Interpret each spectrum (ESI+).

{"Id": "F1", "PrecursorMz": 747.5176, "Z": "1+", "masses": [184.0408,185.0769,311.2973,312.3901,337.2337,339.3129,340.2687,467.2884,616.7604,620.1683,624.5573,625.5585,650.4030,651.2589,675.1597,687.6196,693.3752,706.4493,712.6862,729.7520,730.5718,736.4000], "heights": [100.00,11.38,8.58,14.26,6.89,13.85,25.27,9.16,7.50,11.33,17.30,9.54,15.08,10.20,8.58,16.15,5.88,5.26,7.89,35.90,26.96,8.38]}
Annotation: Ion formula probably C40H76O10P+. This ion alone may not settle the call. It comes off at 36.9 min.

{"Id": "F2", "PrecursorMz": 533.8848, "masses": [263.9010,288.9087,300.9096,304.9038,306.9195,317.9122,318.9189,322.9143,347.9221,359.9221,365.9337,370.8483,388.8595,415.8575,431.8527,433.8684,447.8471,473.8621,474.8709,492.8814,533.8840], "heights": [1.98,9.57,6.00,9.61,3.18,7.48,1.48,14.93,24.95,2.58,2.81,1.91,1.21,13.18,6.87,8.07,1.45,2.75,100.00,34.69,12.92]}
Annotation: Reads as inorganic or metal-containing ion. (p = 0.80). It comes off at 36.9 min.

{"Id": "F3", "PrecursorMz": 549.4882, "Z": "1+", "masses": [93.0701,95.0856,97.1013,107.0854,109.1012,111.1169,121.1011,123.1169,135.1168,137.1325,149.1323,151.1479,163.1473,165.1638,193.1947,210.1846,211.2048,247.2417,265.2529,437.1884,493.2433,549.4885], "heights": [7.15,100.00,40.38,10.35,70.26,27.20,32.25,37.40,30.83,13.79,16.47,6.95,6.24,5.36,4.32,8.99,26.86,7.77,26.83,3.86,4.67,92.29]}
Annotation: Ion C35H65O4+, likely [M+H-H2O]+ of C35H66O5; structure open. Class: Glycerolipids. (p = 0.89). It comes off at 37.2 min.
Annotated peaks: 549.4885 C35H65O4+ precursor; 265.2529 C18H33O+; 247.2417 C18H31+; 211.2048 C14H27O+; 193.1947 C14H25+; 165.1638 C12H21+; 163.1473 C12H19+; 151.1479 C11H19+; 149.1323 C11H17+; 137.1325 C10H17+; 135.1168 C10H15+; 123.1169 C9H15+; 121.1011 C9H13+; 111.1169 C8H15+; 109.1012 C8H13+; 107.0854 C8H11+; 97.1013 C7H13+; 95.0856 C7H11+; 93.0701 C7H9+

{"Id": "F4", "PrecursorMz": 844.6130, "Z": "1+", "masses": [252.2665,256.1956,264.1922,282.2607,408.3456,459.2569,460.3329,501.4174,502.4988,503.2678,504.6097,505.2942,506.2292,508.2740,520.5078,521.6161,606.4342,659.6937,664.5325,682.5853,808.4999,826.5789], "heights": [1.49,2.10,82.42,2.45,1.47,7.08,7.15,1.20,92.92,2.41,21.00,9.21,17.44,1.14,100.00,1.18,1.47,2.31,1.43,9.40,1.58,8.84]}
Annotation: Likely the lipid Hex2Cer 34:1;O2 (C46H87NO13, [M+H-H2O]+). A better scan would help confirm this. (p = 0.72). It comes off at 37.6 min.
Annotated peaks: 520.5078 C34H66NO2+; 502.4988 C34H64NO+; 459.2569 C23H39O9+

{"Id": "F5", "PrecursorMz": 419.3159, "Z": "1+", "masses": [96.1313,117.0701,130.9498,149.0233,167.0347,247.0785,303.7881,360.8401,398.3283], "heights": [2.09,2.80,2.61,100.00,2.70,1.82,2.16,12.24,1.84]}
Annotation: Ion C26H43O4+, likely [M+H]+ of C26H42O4; structure open. Class: Benzene and substituted derivatives. (p = 0.70). It comes off at 37.9 min.
Chance of each structure for C26H42O4 [M+H]+: Diisononyl phthalate, CC(C)CCCCCCOC(=O)c1ccccc1C(=O)OCCCCCCC(C)C 30%; CCCCC(C)COC(=O)c1ccccc1C(=O)OCCC(C)CC(C)CCCC 9%; Dinonyl phthalate, CCCCCCCCCOC(=O)c1ccccc1C(=O)OCCCCCCCCC 7%; Octyl decyl phthalate, CCCCCCCCCCOC(=O)c1ccccc1C(=O)OCCCCCCCC 6%; 1-O-heptyl 2-O-(9-methyldecyl) benzene-1,2-dicarboxylate, CCCCCCCOC(=O)c1ccccc1C(=O)OCCCCCCCCC(C)C 4%; none of these 44%
Annotated peaks: 149.0233 C8H5O3+

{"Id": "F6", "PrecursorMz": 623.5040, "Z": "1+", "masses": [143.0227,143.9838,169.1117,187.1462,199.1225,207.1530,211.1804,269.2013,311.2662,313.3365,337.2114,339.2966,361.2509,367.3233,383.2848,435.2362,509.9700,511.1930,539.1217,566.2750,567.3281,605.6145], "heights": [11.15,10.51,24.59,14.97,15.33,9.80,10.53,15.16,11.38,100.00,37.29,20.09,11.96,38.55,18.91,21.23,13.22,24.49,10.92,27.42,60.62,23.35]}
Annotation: Composition C41H67O4+; not identified further. A better scan would help confirm this. It comes off at 38.0 min.

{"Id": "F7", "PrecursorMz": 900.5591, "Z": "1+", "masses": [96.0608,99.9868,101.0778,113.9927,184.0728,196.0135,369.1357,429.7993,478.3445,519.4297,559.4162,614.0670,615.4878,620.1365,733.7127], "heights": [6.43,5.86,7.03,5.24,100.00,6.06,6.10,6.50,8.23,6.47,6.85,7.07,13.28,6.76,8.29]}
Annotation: Ion formula probably C47H83NO13P+. This ion alone may not settle the call. (p = 0.64). It comes off at 38.1 min.
Annotated peaks: 615.4878 C39H68O3P+; 184.0728 C5H15NO4P+

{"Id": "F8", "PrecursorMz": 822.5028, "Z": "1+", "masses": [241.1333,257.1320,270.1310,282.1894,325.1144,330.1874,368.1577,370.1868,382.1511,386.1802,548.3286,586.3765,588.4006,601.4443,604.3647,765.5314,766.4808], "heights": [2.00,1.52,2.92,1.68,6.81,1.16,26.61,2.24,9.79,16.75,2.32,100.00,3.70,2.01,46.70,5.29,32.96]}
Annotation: Ion C48H69N3NaO7+, likely [M+Na]+ of C48H69N3O7; structure open. A better scan would help confirm this. (p = 0.83). It comes off at 38.2 min.
Chance of each structure for C48H69N3O7 [M+Na]+: CC(C)(C)c1cc(Cn2c(=O)n(Cc3cc(C(C)(C)C)c(O)c(C(C)(C)C)c3)c(=O)n(Cc3cc(C(C)(C)C)c(O)c(C(C)(C)CO)c3)c2=O)cc(C(C)(C)C)c1O (in silico) 5%; CC(C)(C)c1cc(Cn2c(=O)n(Cc3cc(C(C)(C)C)c(O)c(C(C)(C)C)c3)c(=O)n(C(O)c3cc(C(C)(C)C)c(O)c(C(C)(C)C)c3)c2=O)cc(C(C)(C)C)c1O (in silico) 3%; CC(C)(C)c1cc(Cn2c(=O)n(Cc3cc(C(C)(C)C)c(O)c(C(C)(C)C)c3)c(=O)n(Cc3cc(C(C)(C)C)c(O)c(C(C)(C)C)c3O)c2=O)cc(C(C)(C)C)c1O (in silico) 3%; none of these 89%
Annotated peaks: 766.4808 C47H64N3O6+ (loss of CH5NaO); 604.3647 C37H50NO6+; 386.1802 C19H27N2NaO5+•; 382.1511 C22H21N3NaO2+; 368.1577 C18H23N3NaO4+; 325.1144 C16H18N2NaO4+

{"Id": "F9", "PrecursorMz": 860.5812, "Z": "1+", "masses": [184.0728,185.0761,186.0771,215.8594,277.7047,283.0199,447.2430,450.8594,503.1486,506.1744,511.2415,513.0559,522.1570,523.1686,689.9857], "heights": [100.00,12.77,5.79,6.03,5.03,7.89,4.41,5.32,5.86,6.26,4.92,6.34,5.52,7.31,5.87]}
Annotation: Ion C49H83NO9P+, likely [M+H]+ of C49H82NO9P; structure open. (p = 0.71). It comes off at 38.3 min.
Annotated peaks: 184.0728 C5H15NO4P+

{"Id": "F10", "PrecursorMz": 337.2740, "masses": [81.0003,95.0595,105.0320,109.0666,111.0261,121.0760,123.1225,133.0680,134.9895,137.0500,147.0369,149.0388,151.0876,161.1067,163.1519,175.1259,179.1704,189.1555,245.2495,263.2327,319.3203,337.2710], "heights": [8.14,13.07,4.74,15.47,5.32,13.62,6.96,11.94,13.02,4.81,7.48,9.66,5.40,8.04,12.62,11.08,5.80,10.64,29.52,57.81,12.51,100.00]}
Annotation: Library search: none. No confident formula. Low-mass fragments fit 121.0760 C7H9N2+. It comes off at 38.4 min.

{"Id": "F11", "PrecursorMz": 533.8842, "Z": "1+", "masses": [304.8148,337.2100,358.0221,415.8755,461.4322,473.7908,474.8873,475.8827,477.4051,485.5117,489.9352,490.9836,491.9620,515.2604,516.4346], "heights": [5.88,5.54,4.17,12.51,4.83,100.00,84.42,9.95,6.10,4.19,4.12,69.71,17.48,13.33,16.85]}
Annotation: Reads as inorganic or metal-containing ion. (p = 0.65). It comes off at 38.5 min.

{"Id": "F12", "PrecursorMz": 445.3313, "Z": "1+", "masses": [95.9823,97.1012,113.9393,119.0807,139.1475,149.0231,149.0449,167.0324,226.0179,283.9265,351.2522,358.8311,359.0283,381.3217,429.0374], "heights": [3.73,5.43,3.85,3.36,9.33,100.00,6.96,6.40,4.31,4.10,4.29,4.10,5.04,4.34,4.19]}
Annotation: Ion C28H45O4+, likely [M+H]+ of C28H44O4; structure open. A better scan would help confirm this. (p = 0.77). It comes off at 38.9 min.
Annotated peaks: 351.2522 C21H35O4+ (loss of C7H10); 149.0231 C8H5O3+; 139.1475 C10H19+; 97.1012 C7H13+

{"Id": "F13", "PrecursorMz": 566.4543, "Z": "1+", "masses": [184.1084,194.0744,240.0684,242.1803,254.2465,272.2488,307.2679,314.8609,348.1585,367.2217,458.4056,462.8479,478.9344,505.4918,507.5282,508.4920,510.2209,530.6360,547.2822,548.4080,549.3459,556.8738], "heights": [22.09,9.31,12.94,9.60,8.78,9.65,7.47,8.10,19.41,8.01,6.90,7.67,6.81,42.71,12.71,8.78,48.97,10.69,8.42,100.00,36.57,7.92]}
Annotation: Composition C30H65NO6P+; not identified further. A better scan would help confirm this. It comes off at 38.9 min.

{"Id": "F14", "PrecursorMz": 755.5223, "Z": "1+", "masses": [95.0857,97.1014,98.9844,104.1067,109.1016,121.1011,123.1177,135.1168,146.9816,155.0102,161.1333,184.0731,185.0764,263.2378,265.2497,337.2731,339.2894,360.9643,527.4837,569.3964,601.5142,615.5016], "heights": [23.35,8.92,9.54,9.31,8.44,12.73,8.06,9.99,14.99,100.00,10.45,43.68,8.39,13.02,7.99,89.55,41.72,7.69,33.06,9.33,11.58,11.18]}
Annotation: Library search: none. No confident formula. Low-mass fragments fit 135.1168 C10H15+, 121.1011 C9H13+, 109.1016 C8H13+, 104.1067 C5H14NO+, 97.1014 C7H13+, 95.0857 C7H11+. It comes off at 38.9 min.

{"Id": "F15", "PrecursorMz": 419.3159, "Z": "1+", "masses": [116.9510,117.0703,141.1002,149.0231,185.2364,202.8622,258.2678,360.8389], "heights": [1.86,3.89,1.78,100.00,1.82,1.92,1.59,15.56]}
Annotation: Ion C26H43O4+, likely [M+H]+ of C26H42O4; structure open. (p = 0.87). It comes off at 39.0 min.
Chance of each structure for C26H42O4 [M+H]+: Diisononyl phthalate, CC(C)CCCCCCOC(=O)c1ccccc1C(=O)OCCCCCCC(C)C 30%; Dinonyl phthalate, CCCCCCCCCOC(=O)c1ccccc1C(=O)OCCCCCCCCC 3%; Octyl decyl phthalate, CCCCCCCCCCOC(=O)c1ccccc1C(=O)OCCCCCCCC 3%; none of these 64%
Annotated peaks: 149.0231 C8H5O3+

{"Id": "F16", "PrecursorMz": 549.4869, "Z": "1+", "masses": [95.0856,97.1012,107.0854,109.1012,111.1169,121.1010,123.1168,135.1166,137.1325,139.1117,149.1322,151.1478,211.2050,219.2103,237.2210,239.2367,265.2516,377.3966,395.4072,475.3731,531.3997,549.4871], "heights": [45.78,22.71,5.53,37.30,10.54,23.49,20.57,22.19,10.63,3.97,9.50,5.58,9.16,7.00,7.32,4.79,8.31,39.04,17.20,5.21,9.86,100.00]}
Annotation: Ion C35H65O4+, likely [M+H-H2O]+ of C35H66O5; structure open. (p = 0.89). It comes off at 39.3 min.
Annotated peaks: 549.4871 C35H65O4+ precursor; 265.2516 C18H33O+; 239.2367 C16H31O+; 237.2210 C16H29O+; 219.2103 C16H27+; 211.2050 C14H27O+; 151.1478 C11H19+; 149.1322 C11H17+; 139.1117 C9H15O+; 137.1325 C10H17+; 135.1166 C10H15+; 123.1168 C9H15+; 121.1010 C9H13+; 111.1169 C8H15+; 109.1012 C8H13+; 107.0854 C8H11+; 97.1012 C7H13+; 95.0856 C7H11+

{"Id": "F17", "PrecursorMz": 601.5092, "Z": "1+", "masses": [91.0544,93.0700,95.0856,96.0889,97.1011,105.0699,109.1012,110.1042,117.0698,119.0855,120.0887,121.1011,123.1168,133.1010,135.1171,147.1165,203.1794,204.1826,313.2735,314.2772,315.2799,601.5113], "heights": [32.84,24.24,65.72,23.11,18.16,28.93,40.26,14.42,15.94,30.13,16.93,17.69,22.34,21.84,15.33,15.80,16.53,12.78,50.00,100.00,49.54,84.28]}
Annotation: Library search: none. No confident formula. Low-mass fragments fit 147.1165 C11H15+, 135.1171 C10H15+, 133.1010 C10H13+, 123.1168 C9H15+, 121.1011 C9H13+, 119.0855 C9H11+, 117.0698 C9H9+, 109.1012 C8H13+, 105.0699 C8H9+, 97.1011 C7H13+, 95.0856 C7H11+, 93.0700 C7H9+, 91.0544 C7H7+. It comes off at 39.3 min.

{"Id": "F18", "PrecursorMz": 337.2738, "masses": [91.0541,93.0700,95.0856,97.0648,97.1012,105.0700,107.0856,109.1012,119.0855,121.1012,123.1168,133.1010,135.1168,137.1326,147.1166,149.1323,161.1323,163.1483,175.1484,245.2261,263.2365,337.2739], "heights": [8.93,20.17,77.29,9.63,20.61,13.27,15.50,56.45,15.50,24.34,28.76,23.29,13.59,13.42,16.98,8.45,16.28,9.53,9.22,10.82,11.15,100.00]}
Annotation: Likely the lipid MG 18:2 (C21H38O4, [M+H-H2O]+). (p = 0.72). It comes off at 39.5 min.
Annotated peaks: 337.2739 C21H37O3+ precursor; 263.2365 C18H31O+ (loss of C3H6O2); 245.2261 C18H29+ (loss of C3H8O3); 175.1484 C13H19+ (loss of C8H18O3); 163.1483 C12H19+ (loss of C9H18O3); 161.1323 C12H17+ (loss of C9H20O3); 149.1323 C11H17+ (loss of C10H20O3); 147.1166 C11H15+ (loss of C10H22O3); 137.1326 C10H17+; 135.1168 C10H15+; 133.1010 C10H13+; 123.1168 C9H15+; 121.1012 C9H13+; 119.0855 C9H11+; 109.1012 C8H13+; 107.0856 C8H11+; 105.0700 C8H9+; 97.1012 C7H13+; 97.0648 C6H9O+; 95.0856 C7H11+; 93.0700 C7H9+; 91.0541 C7H7+

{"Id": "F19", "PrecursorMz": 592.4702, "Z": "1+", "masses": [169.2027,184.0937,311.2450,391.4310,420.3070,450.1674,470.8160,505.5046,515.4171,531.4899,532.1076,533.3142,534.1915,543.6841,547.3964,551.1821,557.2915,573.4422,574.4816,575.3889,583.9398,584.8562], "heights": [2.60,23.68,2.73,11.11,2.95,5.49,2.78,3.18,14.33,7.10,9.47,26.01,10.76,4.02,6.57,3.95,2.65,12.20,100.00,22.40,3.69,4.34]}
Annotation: Composition C32H67NO6P+; not identified further. A better scan would help confirm this. It comes off at 39.6 min.

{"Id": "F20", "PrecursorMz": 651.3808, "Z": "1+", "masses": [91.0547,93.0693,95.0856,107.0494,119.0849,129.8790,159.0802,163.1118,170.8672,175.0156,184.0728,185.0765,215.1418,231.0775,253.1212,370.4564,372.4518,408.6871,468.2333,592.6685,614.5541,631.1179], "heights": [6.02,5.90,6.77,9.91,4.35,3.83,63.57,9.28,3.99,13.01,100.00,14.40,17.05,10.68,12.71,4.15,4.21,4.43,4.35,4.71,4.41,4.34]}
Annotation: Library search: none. No confident formula. Low-mass fragments fit 163.1118 C11H15O+, 107.0494 C7H7O+, 95.0856 C7H11+, 93.0693 C7H9+, 91.0547 C7H7+. It comes off at 39.8 min.

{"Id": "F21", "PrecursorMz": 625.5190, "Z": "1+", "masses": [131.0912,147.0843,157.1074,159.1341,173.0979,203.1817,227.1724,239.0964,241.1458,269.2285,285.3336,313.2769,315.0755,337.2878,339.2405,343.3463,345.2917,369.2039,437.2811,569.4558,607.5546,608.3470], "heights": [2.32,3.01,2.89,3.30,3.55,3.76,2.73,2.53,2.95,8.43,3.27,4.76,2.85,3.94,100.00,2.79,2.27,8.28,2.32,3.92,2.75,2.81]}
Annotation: Composition C41H69O4+; not identified further. A better scan would help confirm this. Some main peaks are unassigned, so the spectrum may be mixed. It comes off at 39.8 min.

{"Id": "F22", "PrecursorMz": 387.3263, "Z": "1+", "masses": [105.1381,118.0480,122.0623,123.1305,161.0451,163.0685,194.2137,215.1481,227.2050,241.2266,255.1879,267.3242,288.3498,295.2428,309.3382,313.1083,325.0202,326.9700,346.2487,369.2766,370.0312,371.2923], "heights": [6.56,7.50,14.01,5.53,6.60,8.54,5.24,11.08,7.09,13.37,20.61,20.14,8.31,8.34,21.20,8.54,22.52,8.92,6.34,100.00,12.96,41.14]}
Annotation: Composition C26H43O2+; not identified further. A better scan would help confirm this. Some main peaks are unassigned, so the spectrum may be mixed. It comes off at 39.8 min.

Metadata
Sample origin: Homo sapiens
Mass spectrometer: LTQ Orbitrap Velos
Study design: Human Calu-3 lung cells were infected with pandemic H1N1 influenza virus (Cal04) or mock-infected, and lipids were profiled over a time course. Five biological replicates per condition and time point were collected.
Preparation in this study: MPLEx chloroform/methanol extraction of cell monolayers; lipid (organic) phase analysed by LC-MS/MS on an LTQ Orbitrap Velos, positive mode, C18 (HSST3) column.
Sample metadata: extract: MPLEx chloroform/methanol, organic phase (lipids); treatment: mock infection; strain: Calu-3; material: cultured lung cells, lipid extract; time: 48 h; method: lipidomics LC-MS/MS, positive mode, C18 column, LTQ Orbitrap Velos
Study: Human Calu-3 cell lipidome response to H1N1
